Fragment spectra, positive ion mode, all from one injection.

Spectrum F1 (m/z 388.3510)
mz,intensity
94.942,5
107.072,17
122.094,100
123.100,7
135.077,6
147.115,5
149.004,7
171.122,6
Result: Likely formula C24H47NO ([M+Na]+, ion C24H47NNaO+). This ion alone may not settle the call. Retention time: 12.9 min.
Assigned peaks: 122.094 = C6H13NNa+; 135.077 = C7H12NaO+

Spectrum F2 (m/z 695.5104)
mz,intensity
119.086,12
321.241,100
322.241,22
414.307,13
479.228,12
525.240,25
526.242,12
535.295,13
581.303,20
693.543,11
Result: Ion formula probably C40H71O9+. This ion alone may not settle the call. Retention time: 13.4 min.

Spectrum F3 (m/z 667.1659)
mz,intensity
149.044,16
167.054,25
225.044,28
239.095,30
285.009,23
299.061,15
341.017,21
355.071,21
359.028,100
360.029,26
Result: Reads as siloxane background ion. Retention time: 12.6 min.

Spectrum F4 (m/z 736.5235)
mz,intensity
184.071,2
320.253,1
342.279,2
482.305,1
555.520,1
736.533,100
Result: A weak lead: PC O-34:6, C42H74NO7P, [M+H]+. A better scan would help confirm this. Retention time: 12.3 min.
Assigned peaks: 184.071 = C5H15NO4P+; 342.279 = C23H36NO+; 482.305 = C26H45NO5P+; 736.533 = C42H75NO7P+ precursor

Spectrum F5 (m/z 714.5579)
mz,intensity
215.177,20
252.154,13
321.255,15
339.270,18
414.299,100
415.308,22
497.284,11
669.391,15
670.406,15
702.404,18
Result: Ion formula probably C40H76NO9+. A better scan would help confirm this. Retention time: 13.9 min.
Assigned peaks: 321.255 = C24H33+; 339.270 = C24H35O+; 415.308 = C23H43O6+

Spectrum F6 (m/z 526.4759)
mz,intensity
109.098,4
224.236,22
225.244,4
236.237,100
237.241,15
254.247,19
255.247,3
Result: Ion formula probably C32H64NO4+. Retention time: 13.4 min.
Assigned peaks: 224.236 = C15H30N+; 236.237 = C16H30N+; 254.247 = C16H32NO+

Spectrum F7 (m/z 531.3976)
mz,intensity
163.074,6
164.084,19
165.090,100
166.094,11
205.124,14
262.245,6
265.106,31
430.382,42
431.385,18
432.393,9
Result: Likely vitamin e succinate, Cc1c(C)c2c(c(C)c1OC(=O)CCC(=O)O)CCC(C)(CCCC(C)CCCC(C)CCCC(C)C)O2 or a close isomer (C33H54O5, [M+H]+). Likely class: Prenol lipids. Retention time: 13.8 min.
Ranked candidates for C33H54O5 [M+H]+: vitamin e succinate, Cc1c(C)c2c(c(C)c1OC(=O)CCC(=O)O)CCC(C)(CCCC(C)CCCC(C)CCCC(C)C)O2, p=0.90; none of these, p=0.10
Assigned peaks: 163.074 = C10H11O2+; 165.090 = C10H13O2+; 205.124 = C13H17O2+; 265.106 = C14H17O5+

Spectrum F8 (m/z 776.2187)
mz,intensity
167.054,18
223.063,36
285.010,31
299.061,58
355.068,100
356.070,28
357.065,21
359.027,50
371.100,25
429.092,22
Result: Reads as siloxane background ion. Retention time: 13.5 min.

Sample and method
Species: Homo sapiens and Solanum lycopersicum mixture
Mass spectrometer: maXis
Study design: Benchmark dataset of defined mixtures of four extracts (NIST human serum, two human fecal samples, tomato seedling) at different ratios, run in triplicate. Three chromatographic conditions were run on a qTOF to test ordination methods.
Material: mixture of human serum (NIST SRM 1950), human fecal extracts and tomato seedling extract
Serum percent: 20
Extract: 70/30 methanol/water, SPE Oasis HLB
Study: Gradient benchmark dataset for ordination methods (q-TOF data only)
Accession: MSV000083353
